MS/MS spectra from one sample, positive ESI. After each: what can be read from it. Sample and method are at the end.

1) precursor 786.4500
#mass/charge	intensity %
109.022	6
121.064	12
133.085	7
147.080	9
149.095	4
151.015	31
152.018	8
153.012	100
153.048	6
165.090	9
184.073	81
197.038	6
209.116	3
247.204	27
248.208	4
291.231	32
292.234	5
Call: Low-mass fragments fit 133.085 C6H13O3+, 121.064 C8H9O+. No formula scored well. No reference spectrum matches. RT = 976 s

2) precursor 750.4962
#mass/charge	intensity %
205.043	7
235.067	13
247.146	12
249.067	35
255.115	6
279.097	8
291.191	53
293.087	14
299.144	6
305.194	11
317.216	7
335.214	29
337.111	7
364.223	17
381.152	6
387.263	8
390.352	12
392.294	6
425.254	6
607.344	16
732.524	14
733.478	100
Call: The ion is C38H72NO13+. A better scan would help confirm this. RT = 977 s

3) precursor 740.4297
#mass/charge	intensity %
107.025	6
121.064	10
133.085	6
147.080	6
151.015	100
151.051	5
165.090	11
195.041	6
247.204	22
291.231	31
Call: Low-mass fragments fit 133.085 C6H13O3+, 121.064 C8H9O+. Candidate ion formulas, none certain: C35H67NO13P+, score 0.27; C40H63NNaO10+, score 0.08. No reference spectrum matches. RT = 978 s

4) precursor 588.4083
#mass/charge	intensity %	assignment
121.064	37	C8H9O+
131.070	41	C6H11O3+
133.085	95
135.080	5	C9H11O+
147.080	16	C10H11O+
163.112	4	C11H15O+
165.090	71	C10H13O2+
175.095	6	C8H15O4+
177.111	24
191.106	5	C12H15O2+
209.116	30	C12H17O3+
219.122	4	C10H19O5+
247.205	47	C17H27O+
261.221	5	C18H29O+
271.153	8	C14H23O5+
273.220	5	C19H29O+
291.231	100	C19H31O2+
315.180	8	C16H27O6+
335.256	5	C21H35O3+
359.205	59	C18H31O7+
485.346	12	C27H49O7+
588.409	9	C31H58NO9+ (precursor)
Call: Likely formula C31H54O9 ([M+NH4]+, ion C31H58NO9+). Estimated probability 0.78. RT = 979 s.
Chance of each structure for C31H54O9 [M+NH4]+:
  CCCCCCCCCc1ccc(OCCOCCOCCOCCOCCOCCOCCC(=O)OC)cc1, p=48%
  CCCCCCCCCc1ccc(OCCOCCOCCOCCOCCOCCOCCCC(=O)O)cc1, p=15%
  something else, p=37%

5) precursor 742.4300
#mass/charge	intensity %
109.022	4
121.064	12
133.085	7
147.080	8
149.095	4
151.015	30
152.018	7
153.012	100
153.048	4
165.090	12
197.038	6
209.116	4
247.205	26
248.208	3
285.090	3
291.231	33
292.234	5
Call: Low-mass fragments fit 133.085 C6H13O3+, 121.064 C8H9O+. No formula scored well. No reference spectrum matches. RT = 988 s

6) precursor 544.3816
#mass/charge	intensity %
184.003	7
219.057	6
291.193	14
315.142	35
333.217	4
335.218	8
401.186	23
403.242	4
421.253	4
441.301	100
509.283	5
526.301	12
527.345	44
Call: Ion formula probably C29H54NO8+. A better scan would help confirm this. RT = 1009 s

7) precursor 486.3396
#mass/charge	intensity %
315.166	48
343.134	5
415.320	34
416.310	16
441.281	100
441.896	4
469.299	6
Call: Ion formula probably C26H48NO7+. A better scan would help confirm this. RT = 1010 s

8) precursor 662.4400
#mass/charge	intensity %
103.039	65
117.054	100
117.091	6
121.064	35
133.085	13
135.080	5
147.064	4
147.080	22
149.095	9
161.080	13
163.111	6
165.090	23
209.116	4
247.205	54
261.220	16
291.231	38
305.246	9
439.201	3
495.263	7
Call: Low-mass fragments fit 163.111 C11H15O+, 161.080 C7H13O4+, 149.095 C10H13O+, 135.080 C9H11O+, 133.085 C6H13O3+, 121.064 C8H9O+, 117.091 C6H13O2+, 117.054 C5H9O3+, 103.039 C4H7O3+. Candidate ion formulas, none certain: C41H60NO6+, score 0.08. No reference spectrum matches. RT = 1010 s

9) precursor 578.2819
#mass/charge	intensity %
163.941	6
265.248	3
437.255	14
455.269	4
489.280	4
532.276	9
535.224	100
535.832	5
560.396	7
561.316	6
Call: The ion is C28H46NNaO8P+. A better scan would help confirm this. Much of the strong signal is not assigned to this ion. RT = 1012 s

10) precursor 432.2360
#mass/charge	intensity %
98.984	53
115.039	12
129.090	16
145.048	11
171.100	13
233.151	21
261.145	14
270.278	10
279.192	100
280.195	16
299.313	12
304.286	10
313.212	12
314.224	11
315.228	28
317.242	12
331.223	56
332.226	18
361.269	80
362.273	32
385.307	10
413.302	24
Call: Ion formula probably C24H34NO6+. A better scan would help confirm this. Much of the strong signal is not assigned to this ion. RT = 1017 s

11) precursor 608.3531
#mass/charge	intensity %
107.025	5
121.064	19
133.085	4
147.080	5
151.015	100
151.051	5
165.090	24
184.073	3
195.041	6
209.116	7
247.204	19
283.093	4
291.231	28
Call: Candidate ion formulas, none certain: C29H55NO10P+, score 0.70; C31H55KNO8+, score 0.09. Top candidate: [M+H]+ of C29H54NO10P. Under C29H55NO10P+: assigned ions: 291.231 C19H31O2+, 247.204 C17H27O+, 209.116 C12H17O3+, 195.041 C6H12O5P+, 165.090 C10H13O2+, 151.051 C5H12O3P+, 151.015 C4H8O4P+, 147.080 C10H11O+, 121.064 C8H9O+. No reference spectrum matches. RT = 1036 s

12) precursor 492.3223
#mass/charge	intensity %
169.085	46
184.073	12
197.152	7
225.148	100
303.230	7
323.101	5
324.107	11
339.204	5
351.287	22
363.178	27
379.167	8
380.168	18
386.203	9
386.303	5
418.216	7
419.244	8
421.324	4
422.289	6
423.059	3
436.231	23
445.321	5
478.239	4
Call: Ion formula probably C28H47NO4P+. A better scan would help confirm this. RT = 1049 s

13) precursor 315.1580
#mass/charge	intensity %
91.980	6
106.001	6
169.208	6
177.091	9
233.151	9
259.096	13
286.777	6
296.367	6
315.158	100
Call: Ion formula probably C19H23O4+. A better scan would help confirm this. RT = 1052 s

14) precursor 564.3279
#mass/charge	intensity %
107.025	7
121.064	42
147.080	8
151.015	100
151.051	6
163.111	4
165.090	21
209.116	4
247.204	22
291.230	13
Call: Low-mass fragments fit 121.064 C8H9O+. Candidate ion formulas, none certain: C27H51NO9P+, score 0.42. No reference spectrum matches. RT = 1065 s

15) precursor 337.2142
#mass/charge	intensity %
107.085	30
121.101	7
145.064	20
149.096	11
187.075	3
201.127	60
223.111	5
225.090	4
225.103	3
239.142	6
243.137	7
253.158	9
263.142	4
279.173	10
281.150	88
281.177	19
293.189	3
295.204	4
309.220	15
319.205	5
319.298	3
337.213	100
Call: Mass differences fit CO to 309.220. Low-mass fragments fit 149.096 C10H13O+, 121.101 C9H13+, 107.085 C8H11+. No formula scored well. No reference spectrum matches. RT = 1071 s

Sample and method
Organism or sample type: Homo sapiens
Acquired on: LTQ Orbitrap Velos
Preparation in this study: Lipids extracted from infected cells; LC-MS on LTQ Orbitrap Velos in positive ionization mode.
Dose: MOI 5
Strain: 2B4
Treatment: icSARS-CoV delta ORF6 mutant infection
Method: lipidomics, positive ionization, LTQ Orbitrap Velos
Time: 72 h post-infection
Material: cells
Title: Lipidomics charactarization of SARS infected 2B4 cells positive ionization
